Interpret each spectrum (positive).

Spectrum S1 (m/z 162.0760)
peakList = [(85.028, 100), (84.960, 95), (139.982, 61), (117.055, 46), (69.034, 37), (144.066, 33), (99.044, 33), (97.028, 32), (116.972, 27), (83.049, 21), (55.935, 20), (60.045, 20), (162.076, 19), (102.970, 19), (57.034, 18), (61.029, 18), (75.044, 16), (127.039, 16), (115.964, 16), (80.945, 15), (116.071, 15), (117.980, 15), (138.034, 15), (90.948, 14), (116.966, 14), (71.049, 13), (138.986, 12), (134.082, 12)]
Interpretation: Tentative composition C6H12NO4+. Retention time: 9.2 min.
Candidates, with the chance of each: 0.06 2-amino-6-(hydroxymethyl)oxane-3,4,5-triol, NC1OC(CO)C(O)C(O)C1O as [M+H-H2O]+; 0.04 2,5,7-trioxatricyclo[4.2.1.03,8]nonan-9-ol, OC1C2OCC3OC1C3O2 as [M+NH4]+; 0.90 something else
Fragment ions: 57.034 C3H5O+ (C3H7NO3 lost); 60.045 C2H6NO+ (C4H6O3 lost); 61.029 C2H5O2+ (C4H7NO2 lost); 69.034 C4H5O+ (C2H7NO3 lost); 71.049 C4H7O+ (C2H5NO3 lost); 75.044 C3H7O2+ (C3H5NO2 lost); 83.049 C5H7O+ (CH5NO3 lost); 85.028 C4H5O2+ (C2H7NO2 lost); 97.028 C5H5O2+ (CH7NO2 lost); 99.044 C5H7O2+ (CH5NO2 lost); 116.071 C5H10NO2+ (CH2O2 lost); 117.055 C5H9O3+ (CH3NO lost); 127.039 C6H7O3+ (H2O + NH3 lost); 134.082 C5H12NO3+ (CO lost); 144.066 C6H10NO3+ (H2O lost); 162.076 C6H12NO4+ (precursor)

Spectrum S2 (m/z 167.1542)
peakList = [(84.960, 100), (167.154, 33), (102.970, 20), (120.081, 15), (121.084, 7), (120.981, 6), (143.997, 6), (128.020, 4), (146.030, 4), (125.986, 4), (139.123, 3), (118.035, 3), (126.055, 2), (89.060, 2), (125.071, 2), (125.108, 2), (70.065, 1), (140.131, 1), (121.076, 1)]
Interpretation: Tentative composition C10H19N2+. This spectrum alone may not be enough to confirm it. Some main peaks are unassigned, so the spectrum may be mixed. Retention time: 9.2 min.

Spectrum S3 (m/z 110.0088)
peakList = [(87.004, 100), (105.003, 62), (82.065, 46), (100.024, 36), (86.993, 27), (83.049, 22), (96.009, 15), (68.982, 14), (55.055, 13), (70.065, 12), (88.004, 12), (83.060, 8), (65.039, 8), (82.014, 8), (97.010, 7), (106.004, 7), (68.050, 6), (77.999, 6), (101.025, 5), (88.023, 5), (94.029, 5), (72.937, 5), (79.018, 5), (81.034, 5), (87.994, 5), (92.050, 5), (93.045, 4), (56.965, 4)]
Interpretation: Likely magnesium adduct ion: MgC3H4NO2+. Retention time: 9.3 min.

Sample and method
Organism: Lactobacillus acidophilus
Instrument: Q Exactive
Study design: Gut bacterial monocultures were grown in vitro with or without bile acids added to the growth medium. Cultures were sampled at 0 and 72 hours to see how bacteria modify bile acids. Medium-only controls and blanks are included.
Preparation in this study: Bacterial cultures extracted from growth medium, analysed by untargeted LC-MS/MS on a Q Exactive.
This injection: strain: G000011985 | Lactobacillus acidophilus ATCC 832; treatment: no bile acids (control); time: 0 h; material: bacterial culture
Project: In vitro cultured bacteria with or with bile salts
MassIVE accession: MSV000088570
